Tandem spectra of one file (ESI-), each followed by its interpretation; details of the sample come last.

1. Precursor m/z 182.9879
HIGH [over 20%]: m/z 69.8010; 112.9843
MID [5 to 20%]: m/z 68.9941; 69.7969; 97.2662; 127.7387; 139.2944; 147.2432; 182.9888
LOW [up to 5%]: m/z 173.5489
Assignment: Likely inorganic or metal-containing ion. A better scan would help confirm this. Retention time: 0.7 min. Energy setting: 21.5.

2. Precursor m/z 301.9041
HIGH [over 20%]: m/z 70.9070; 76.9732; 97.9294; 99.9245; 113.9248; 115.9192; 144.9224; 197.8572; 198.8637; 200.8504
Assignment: Likely inorganic or metal-containing ion. Retention time: 0.7 min. Energy setting: 21.5.

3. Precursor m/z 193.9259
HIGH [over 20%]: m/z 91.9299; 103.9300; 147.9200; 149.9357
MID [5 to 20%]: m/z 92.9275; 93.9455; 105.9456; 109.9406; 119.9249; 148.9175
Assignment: Likely inorganic or metal-containing ion. Retention time: 0.7 min. Energy setting: 21.5.

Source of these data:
Species: Solanum lycopersicum
Instrument: Thermo Q Exactive Plus Orbitrap
Treatment: control (no waterlogging)
Extract: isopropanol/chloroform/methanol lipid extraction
Method: C30 reversed phase, negative mode
Strain: Moneymaker
Material: roots
This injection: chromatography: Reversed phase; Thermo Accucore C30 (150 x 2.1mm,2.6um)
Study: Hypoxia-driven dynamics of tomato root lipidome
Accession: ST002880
